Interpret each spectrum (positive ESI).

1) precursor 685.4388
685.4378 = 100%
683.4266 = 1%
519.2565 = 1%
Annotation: Ion formula C42H63NaO4P+; adduct and structure open. Another ion of the same compound would help confirm this. Retention time: 492 s.

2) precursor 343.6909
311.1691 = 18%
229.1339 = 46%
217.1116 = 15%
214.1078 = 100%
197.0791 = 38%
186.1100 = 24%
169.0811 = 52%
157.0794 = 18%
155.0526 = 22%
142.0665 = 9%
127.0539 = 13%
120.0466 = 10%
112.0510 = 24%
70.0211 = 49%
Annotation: By mass alone: 127.0539 C10H7+. Retention time: 179 s.

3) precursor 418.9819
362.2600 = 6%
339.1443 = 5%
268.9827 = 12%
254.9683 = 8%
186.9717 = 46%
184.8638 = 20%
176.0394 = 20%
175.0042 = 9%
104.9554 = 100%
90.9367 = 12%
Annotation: Likely inorganic or metal-containing ion. Retention time: 487 s.

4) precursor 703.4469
664.4518 = 4%
663.4535 = 44%
619.5336 = 5%
608.3915 = 9%
607.3887 = 85%
552.3296 = 9%
551.3291 = 87% (C34H48O4P+)
496.2547 = 4%
495.2621 = 100% (C28H41NaO4P+)
439.1971 = 21%
383.1291 = 4%
186.9738 = 5%
104.9548 = 4%
Annotation: Tentative composition C42H65NaO5P+. Retention time: 501 s.

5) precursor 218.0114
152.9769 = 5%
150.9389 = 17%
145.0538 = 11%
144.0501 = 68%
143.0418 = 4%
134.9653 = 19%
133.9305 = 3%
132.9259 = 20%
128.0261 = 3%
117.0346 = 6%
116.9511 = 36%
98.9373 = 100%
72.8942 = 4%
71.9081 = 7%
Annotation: Likely inorganic or metal-containing ion. Retention time: 74 s.

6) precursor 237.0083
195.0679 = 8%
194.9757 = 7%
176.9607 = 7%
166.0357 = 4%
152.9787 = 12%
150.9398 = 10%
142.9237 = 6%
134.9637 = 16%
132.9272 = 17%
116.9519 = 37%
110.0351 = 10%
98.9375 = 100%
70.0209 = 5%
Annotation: Likely inorganic or metal-containing ion. Retention time: 129 s.

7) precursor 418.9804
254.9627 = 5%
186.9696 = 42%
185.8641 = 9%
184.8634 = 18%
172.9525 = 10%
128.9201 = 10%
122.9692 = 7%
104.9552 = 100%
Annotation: Likely inorganic or metal-containing ion. Retention time: 377 s.

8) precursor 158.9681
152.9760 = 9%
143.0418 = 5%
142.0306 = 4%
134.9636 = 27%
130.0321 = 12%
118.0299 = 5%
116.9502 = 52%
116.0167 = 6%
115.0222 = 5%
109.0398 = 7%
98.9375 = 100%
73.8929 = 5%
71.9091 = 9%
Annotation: Likely inorganic or metal-containing ion. Retention time: 119 s.

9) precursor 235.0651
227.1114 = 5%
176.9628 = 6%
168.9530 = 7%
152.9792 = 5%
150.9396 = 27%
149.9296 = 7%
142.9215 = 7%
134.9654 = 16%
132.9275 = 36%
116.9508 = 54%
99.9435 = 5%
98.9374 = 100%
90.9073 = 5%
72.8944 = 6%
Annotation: Likely inorganic or metal-containing ion. Retention time: 103 s.

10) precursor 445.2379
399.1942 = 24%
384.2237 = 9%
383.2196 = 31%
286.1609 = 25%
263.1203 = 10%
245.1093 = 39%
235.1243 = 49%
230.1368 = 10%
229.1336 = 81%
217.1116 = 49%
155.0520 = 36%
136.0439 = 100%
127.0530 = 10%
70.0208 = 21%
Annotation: Reads as magnesium adduct ion (MgC17H38N2O8Na+). Retention time: 202 s.

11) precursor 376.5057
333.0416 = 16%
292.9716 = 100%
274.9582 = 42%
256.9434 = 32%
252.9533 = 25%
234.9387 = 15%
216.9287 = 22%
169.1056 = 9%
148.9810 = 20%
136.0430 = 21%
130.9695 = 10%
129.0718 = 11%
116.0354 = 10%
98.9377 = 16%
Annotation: Likely inorganic or metal-containing ion. Retention time: 79 s.

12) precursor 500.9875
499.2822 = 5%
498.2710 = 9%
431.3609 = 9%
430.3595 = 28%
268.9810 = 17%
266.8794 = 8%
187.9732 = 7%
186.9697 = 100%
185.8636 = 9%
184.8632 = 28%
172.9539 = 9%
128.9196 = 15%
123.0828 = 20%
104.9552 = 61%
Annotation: Likely inorganic or metal-containing ion. Retention time: 383 s.

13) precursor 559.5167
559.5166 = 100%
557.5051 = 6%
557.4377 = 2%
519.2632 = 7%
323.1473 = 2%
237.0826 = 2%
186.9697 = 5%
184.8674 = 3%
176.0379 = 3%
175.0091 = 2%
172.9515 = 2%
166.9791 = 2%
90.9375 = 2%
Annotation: Likely inorganic or metal-containing ion. This scan alone may not settle the call. Retention time: 484 s.

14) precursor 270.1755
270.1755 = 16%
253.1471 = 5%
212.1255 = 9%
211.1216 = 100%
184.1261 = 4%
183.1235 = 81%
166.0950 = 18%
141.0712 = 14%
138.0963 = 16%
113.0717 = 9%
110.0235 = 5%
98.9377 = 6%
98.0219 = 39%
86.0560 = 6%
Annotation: No confident match or formula. Retention time: 52 s.

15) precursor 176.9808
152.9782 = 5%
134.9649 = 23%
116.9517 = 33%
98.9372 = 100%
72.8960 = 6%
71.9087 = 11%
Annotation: Likely inorganic or metal-containing ion. Retention time: 108 s.

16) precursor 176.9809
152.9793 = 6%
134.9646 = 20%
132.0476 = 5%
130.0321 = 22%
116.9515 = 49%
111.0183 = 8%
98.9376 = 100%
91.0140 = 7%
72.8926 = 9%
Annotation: Likely inorganic or metal-containing ion. Retention time: 59 s.

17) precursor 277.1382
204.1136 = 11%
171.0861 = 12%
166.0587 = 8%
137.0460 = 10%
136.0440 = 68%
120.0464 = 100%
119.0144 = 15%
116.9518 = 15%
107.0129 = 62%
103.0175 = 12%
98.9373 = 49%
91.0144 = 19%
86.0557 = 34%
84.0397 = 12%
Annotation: Unknown. Retention time: 152 s.

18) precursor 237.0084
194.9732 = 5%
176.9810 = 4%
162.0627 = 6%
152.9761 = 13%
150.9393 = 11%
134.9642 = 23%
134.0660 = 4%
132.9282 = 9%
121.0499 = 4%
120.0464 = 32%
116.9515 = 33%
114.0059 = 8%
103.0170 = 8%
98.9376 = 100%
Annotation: Likely inorganic or metal-containing ion. Retention time: 66 s.

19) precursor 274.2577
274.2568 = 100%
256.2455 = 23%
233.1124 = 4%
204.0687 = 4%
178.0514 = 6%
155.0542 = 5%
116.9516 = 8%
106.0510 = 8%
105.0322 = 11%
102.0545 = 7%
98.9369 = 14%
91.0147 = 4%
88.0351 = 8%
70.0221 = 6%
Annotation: Neutral losses: H2O to 256.2455. Retention time: 255 s.

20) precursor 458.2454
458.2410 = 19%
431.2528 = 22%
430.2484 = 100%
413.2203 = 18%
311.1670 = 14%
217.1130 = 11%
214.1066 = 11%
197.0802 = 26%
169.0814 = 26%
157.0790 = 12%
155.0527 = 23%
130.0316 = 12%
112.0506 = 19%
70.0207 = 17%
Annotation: Neutral losses: CO to 430.2484. By mass alone: 112.0506 C4H6N3O+. Retention time: 181 s.

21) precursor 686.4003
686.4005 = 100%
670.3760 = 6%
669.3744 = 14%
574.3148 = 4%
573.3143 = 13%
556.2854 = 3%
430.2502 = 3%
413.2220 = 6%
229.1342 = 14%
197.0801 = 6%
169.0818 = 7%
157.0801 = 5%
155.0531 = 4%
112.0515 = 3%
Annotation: Neutral losses: NH3 to 669.3744. Retention time: 181 s.

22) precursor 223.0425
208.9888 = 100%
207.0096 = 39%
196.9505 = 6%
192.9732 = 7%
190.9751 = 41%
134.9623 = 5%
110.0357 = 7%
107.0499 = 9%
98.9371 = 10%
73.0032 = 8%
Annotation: Likely inorganic or metal-containing ion. This scan alone may not settle the call. Retention time: 241 s.

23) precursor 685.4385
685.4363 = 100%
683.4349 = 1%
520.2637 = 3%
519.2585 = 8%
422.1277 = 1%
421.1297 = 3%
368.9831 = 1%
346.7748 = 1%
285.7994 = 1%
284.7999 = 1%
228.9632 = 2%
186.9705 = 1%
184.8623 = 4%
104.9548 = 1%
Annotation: Tentative composition C42H63NaO4P+. Another ion of the same compound would help confirm this. Retention time: 410 s.

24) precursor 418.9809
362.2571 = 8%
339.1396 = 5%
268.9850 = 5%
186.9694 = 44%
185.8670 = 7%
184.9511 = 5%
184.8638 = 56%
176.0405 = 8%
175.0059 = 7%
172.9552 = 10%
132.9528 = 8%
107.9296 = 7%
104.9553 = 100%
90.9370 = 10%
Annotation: Likely inorganic or metal-containing ion. Retention time: 447 s.

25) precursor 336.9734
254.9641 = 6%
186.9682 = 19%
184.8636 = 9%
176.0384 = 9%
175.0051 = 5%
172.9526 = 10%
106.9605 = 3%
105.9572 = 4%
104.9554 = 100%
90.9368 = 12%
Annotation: Likely inorganic or metal-containing ion. Retention time: 491 s.

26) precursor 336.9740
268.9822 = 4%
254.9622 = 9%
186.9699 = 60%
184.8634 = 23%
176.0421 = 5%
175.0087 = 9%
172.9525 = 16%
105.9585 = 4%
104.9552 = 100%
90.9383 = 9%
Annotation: Likely inorganic or metal-containing ion. Retention time: 452 s.

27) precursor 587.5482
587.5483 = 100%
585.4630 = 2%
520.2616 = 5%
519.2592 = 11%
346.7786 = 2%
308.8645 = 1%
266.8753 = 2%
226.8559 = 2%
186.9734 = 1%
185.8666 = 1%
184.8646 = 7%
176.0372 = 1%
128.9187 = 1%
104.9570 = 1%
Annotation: Likely inorganic or metal-containing ion. This scan alone may not settle the call. Retention time: 417 s.

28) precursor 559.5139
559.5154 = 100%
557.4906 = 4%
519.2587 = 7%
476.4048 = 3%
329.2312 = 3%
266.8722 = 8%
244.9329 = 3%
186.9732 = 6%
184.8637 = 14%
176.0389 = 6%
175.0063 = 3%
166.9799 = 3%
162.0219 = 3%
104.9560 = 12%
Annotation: Likely inorganic or metal-containing ion. Retention time: 449 s.

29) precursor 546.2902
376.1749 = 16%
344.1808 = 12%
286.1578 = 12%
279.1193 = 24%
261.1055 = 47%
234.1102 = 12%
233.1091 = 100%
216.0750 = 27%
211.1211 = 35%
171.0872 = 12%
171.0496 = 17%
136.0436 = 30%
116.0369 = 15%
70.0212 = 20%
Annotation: By mass alone: 171.0872 C6H11N4O2+. Retention time: 160 s.

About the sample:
Source: Paenibacillus
Acquired on: impact HD
Study design: Paenibacillus cultures were grown in nutrient broth or BHI medium supplemented with coffee extracts or other additives (S1, S2) at several doses. Cultures were sampled at 48 h and 96 h to see how additives change the metabolome.
Preparation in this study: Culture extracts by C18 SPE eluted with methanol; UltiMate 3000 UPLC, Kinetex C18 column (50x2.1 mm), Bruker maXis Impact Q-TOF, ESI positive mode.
Treatment: coffee extract
Time: 96 h
Medium: BHI
Material: bacterial culture extract
Study: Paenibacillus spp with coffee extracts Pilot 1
